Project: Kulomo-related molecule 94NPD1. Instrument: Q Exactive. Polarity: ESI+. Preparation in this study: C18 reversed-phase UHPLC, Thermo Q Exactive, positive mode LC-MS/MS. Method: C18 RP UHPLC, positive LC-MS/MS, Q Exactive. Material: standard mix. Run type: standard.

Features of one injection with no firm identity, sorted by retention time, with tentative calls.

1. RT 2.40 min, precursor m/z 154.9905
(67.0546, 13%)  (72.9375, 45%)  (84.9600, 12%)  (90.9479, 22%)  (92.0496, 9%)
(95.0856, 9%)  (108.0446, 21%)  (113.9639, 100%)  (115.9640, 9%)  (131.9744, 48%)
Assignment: Reads as inorganic or metal-containing ion. Confidence 0.80.

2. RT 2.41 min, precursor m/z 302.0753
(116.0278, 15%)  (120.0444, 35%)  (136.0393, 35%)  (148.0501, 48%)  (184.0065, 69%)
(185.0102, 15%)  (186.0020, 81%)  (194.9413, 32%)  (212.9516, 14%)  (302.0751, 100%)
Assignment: Unknown.

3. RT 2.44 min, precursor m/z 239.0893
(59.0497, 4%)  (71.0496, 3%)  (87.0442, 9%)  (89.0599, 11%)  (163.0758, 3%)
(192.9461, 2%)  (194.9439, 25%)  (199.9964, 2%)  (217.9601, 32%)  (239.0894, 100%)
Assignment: Small ions: 89.0599 C4H9O2+, 87.0442 C4H7O2+, 71.0496 C4H7O+, 59.0497 C3H7O+.

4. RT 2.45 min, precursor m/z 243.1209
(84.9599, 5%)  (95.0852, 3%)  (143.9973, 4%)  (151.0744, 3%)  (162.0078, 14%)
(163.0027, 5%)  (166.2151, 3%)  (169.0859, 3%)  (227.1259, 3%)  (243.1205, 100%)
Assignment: Small ions: 95.0852 C7H11+.

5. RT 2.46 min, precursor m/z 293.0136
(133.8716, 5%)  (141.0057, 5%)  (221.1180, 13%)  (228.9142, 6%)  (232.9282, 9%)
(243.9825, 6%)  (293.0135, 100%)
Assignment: Ion formula C9H10N4NaO2S2+; adduct and structure open. Another ion of the same compound would help confirm this.

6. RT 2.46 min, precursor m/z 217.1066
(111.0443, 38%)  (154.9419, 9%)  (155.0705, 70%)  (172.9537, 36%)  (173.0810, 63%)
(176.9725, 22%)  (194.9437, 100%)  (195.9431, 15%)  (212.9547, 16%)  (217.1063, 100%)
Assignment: Tentative composition C10H17O5+. This spectrum alone may not be enough to confirm it.

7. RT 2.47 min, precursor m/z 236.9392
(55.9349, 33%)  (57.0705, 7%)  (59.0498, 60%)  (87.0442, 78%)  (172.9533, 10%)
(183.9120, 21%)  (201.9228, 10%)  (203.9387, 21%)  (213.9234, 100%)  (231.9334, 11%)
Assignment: Reads as inorganic or metal-containing ion. Confidence 0.80.

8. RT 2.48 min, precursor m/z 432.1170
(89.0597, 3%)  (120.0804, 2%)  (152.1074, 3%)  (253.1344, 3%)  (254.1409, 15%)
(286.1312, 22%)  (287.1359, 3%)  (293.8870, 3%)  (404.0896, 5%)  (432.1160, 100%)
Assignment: Small ions: 152.1074 C9H14NO+, 120.0804 C8H10N+, 89.0597 C4H9O2+.

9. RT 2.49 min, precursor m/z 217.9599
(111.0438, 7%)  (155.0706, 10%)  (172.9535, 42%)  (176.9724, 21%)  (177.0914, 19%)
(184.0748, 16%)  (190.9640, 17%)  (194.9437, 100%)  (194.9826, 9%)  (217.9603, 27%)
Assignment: Reads as inorganic or metal-containing ion. Confidence 0.80.

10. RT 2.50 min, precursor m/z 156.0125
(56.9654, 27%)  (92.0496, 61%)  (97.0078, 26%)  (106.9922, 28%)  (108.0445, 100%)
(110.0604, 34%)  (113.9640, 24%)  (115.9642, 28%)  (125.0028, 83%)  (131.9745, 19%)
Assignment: Tentative composition C6H6NO2S+. This spectrum alone may not be enough to confirm it. Some main peaks are unassigned, so the spectrum may be mixed.

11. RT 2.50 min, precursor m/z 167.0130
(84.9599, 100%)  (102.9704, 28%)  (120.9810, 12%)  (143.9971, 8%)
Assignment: Reads as inorganic or metal-containing ion. Confidence 0.80.

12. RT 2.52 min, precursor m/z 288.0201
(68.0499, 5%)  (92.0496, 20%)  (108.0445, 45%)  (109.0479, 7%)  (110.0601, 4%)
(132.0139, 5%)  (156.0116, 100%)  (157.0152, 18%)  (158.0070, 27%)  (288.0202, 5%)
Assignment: Tentatively Cc1onc(NS(=O)(=O)c2ccc(N)cc2)c1Cl (C10H10ClN3O3S, [M+H]+). Confidence 0.67.
Assigned peaks: 288.0202 = C10H11ClN3O3S+ precursor | 156.0116 = C6H6NO2S+ | 108.0445 = C6H6NO+ | 92.0496 = C6H6N+ | 68.0499 = C4H6N+
Structure candidates for C10H10ClN3O3S [M+H]+, most likely first: Cc1onc(NS(=O)(=O)c2ccc(N)cc2)c1Cl, p=0.67 | something else, p=0.33

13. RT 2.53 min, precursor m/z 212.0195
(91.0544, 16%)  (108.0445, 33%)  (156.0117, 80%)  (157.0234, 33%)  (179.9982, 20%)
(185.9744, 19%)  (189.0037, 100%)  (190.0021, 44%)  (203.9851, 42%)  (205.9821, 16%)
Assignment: Reads as iron adduct ion (FeC8H14NS+). Confidence 0.88.

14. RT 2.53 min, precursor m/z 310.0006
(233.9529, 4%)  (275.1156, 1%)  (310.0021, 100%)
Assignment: Tentative composition C10H10ClN3NaO3S+. Another ion of the same compound would help confirm this.

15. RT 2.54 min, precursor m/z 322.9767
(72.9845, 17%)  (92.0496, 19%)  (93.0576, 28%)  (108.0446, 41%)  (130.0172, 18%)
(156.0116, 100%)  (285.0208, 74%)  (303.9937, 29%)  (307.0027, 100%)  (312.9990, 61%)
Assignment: Ion formula C10H9ClKN4O2S+; adduct and structure open. Another ion of the same compound would help confirm this. Some main peaks are unassigned, so the spectrum may be mixed.

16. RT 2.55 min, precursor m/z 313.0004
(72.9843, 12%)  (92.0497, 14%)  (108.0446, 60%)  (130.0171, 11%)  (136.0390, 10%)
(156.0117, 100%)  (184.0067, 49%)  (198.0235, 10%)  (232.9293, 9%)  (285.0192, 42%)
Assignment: Candidate ion formulas, none certain: C12H7ClFN2O5+ (score 0.30, explains 73%). Small ions: 92.0497 C6H6N+.

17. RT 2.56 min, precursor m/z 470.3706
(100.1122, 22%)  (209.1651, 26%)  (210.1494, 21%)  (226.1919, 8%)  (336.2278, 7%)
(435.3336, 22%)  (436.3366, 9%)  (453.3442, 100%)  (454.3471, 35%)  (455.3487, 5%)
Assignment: Ion C24H48N5O4+, likely [M+NH4]+ of C24H44N4O4; structure open. Class: Lactams. Confidence 0.81.
Assigned peaks: 453.3442 = C24H45N4O4+ (NH3 lost) | 435.3336 = C24H43N4O3+ (H2O + NH3 lost) | 226.1919 = C12H24N3O+ | 210.1494 = C12H20NO2+ | 209.1651 = C12H21N2O+ | 100.1122 = C6H14N+
Structure candidates for C24H44N4O4 [M+NH4]+, most likely first: O=C1CCCCC(=O)NCCCCCCNC(=O)CCCCC(=O)NCCCCCCN1, p=0.58 | something else, p=0.42

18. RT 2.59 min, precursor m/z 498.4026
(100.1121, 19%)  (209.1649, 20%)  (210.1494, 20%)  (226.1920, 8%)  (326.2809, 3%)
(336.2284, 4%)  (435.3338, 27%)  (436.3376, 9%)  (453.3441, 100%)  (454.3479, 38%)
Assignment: Neutral losses: C2H7N to 453.3441. Small ions: 100.1121 C6H14N+.

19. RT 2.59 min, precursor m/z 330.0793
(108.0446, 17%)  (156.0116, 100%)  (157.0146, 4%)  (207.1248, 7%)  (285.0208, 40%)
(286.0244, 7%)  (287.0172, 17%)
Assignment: Candidate ion formulas, none certain: C9H20N3O6S2+ (score 0.09, explains 71%). Neutral losses: C2H7N to 285.0208.

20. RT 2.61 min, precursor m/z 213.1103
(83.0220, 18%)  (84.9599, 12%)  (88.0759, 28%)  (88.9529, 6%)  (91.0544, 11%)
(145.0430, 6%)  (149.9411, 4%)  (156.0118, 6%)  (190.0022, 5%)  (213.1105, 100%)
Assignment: Tentative composition C9H18NaO4+. Another ion of the same compound would help confirm this.

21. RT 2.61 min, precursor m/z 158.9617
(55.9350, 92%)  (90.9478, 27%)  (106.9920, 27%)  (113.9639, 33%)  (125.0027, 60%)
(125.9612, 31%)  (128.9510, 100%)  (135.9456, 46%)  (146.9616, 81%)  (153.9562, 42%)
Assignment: Reads as inorganic or metal-containing ion. Confidence 0.80.

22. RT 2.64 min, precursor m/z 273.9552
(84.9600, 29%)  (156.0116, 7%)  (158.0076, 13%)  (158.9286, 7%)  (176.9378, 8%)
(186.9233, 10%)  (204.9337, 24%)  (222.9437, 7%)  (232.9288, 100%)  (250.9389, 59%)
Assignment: Reads as inorganic or metal-containing ion. Confidence 0.80.

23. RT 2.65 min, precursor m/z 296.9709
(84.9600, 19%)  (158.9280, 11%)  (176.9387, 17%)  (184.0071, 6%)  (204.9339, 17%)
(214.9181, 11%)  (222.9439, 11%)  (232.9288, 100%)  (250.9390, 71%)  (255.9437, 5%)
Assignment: Reads as inorganic or metal-containing ion. Confidence 0.80.

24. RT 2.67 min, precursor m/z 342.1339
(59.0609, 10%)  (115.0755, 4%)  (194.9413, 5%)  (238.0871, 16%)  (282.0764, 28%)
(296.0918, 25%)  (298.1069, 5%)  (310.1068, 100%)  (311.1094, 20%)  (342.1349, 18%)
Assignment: Tentative composition C19H20NO5+. Confidence 0.60.
Assigned peaks: 342.1349 = C19H20NO5+ precursor | 310.1068 = C18H16NO4+ (CH4O lost) | 298.1069 = C17H16NO4+ (C2H4O lost) | 296.0918 = C17H14NO4+ (C2H6O lost) | 282.0764 = C16H12NO4+ (C3H8O lost) | 238.0871 = C15H12NO2+ | 115.0755 = C6H11O2+

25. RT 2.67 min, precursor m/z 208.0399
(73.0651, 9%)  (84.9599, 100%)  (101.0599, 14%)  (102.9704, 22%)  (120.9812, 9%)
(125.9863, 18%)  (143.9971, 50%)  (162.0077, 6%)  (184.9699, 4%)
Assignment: Reads as calcium adduct ion (CaC7H10N3O2+). Confidence 0.80.

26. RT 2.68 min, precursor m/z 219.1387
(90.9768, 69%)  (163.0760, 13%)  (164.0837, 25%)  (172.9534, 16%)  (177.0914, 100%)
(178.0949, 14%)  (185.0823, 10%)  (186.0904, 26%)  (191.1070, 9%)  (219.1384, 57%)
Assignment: Ion C14H19O2+, likely [M+H]+ of C14H18O2; structure open. Confidence 0.70.
Assigned peaks: 219.1384 = C14H19O2+ precursor | 191.1070 = C12H15O2+ (C2H4 lost) | 177.0914 = C11H13O2+ (C3H6 lost) | 164.0837 = C10H12O2+• | 163.0760 = C10H11O2+ (C4H8 lost)
Structure candidates for C14H18O2 [M+H]+, most likely first: 2,2,7,7-tetramethyl-3,6-dihydrofuro[3,2-g][1]benzofuran, CC1(C)Cc2ccc3c(c2O1)OC(C)(C)C3, p=0.37 | 2,2-dimethyl-7-(2-methylprop-2-enoxy)-3H-1-benzofuran, C=C(C)COc1cccc2c1OC(C)(C)C2, p=0.16 | 3,8-dimethyl-2,3,4,7,8,9-hexahydropyrano[2,3-g]chromene, CC1COc2cc3c(cc2C1)OCC(C)C3, p=0.06 | something else, p=0.41

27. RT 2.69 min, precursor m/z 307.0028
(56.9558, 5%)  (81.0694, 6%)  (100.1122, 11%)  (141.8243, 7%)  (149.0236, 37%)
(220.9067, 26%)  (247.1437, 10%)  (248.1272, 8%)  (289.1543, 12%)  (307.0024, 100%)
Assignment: Ion formula C10H9ClN4NaO2S+; adduct and structure open. Another ion of the same compound would help confirm this.

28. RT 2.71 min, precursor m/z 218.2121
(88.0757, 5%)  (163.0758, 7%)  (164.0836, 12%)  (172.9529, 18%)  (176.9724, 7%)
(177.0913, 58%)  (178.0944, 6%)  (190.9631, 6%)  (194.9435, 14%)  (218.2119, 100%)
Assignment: Ion formula C12H28NO2+; adduct and structure open. Some main peaks are unassigned, so the spectrum may be mixed.

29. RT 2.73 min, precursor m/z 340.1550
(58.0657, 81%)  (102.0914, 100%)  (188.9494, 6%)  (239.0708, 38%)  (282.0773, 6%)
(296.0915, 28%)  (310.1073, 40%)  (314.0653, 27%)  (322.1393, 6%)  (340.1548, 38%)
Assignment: Ion C20H22NO4+, likely [M+H]+ of C20H21NO4; structure open. Confidence 0.82.
Assigned peaks: 340.1548 = C20H22NO4+ precursor | 310.1073 = C18H16NO4+ (C2H6 lost) | 296.0915 = C17H14NO4+ (C3H8 lost) | 282.0773 = C16H12NO4+ (C4H10 lost) | 239.0708 = C15H11O3+ | 102.0914 = C5H12NO+ | 58.0657 = C3H8N+
Structure candidates for C20H21NO4 [M+H]+, most likely first: CN(C)CC(O)COc1ccc2c(=O)cc(-c3ccccc3)oc2c1, p=0.45 | something else, p=0.55

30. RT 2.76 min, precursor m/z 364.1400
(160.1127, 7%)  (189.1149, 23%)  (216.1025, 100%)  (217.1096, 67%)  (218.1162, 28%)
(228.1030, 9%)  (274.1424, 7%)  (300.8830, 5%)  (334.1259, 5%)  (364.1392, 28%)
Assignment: Candidate ion formulas, none certain: C18H22NO7+ (score 0.63, explains 66%). Assuming C18H22NO7+: main product ions: 228.1030 C14H14NO2+, 216.1025 C13H14NO2+, 160.1127 C11H14N+.

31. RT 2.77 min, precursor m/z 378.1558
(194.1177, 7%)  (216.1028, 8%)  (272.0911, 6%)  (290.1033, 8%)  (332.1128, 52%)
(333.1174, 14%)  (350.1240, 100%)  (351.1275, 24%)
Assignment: Tentative composition C19H24NO7+. Confidence 0.75.
Assigned peaks: 350.1240 = C17H20NO7+ (C2H4 lost) | 332.1128 = C17H18NO6+ (C2H6O lost) | 290.1033 = C15H16NO5+ (C4H8O2 lost) | 272.0911 = C15H14NO4+ | 216.1028 = C13H14NO2+ | 194.1177 = C11H16NO2+

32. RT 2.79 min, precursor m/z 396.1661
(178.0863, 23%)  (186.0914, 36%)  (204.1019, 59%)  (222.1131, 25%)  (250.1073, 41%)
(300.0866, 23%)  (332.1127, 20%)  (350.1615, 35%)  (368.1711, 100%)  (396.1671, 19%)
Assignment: Ion C19H26NO8+, likely [M+H]+ of C19H25NO8; structure open. Confidence 0.88.
Assigned peaks: 396.1671 = C19H26NO8+ precursor | 368.1711 = C18H26NO7+ (CO lost) | 350.1615 = C18H24NO6+ (CH2O2 lost) | 332.1127 = C17H18NO6+ (C2H8O2 lost) | 300.0866 = C16H14NO5+ (C3H12O3 lost) | 250.1073 = C13H16NO4+ | 222.1131 = C12H16NO3+ | 204.1019 = C12H14NO2+ | 186.0914 = C12H12NO+ | 178.0863 = C10H12NO2+

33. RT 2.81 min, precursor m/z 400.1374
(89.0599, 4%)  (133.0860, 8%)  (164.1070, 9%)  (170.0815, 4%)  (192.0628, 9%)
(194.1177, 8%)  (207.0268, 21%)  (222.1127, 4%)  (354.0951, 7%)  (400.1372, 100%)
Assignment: Tentative composition C19H23NNaO7+. Another ion of the same compound would help confirm this. Confidence 0.72.
Assigned peaks: 400.1372 = C19H23NNaO7+ precursor | 354.0951 = C17H17NNaO6+ (C2H6O lost) | 222.1127 = C12H16NO3+ | 207.0268 = C8H8NaO5+ | 194.1177 = C11H16NO2+ | 192.0628 = C8H11NNaO3+ | 170.0815 = C8H12NO3+ | 164.1070 = C10H14NO+ | 133.0860 = C6H13O3+ | 89.0599 = C4H9O2+

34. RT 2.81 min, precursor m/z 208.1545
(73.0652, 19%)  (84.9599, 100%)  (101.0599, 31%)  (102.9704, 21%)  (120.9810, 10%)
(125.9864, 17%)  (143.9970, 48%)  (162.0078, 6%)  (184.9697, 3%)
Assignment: Ion C9H22NO4+, likely [M+NH4]+ of C9H18O4; structure open. Some main peaks are unassigned, so the spectrum may be mixed.
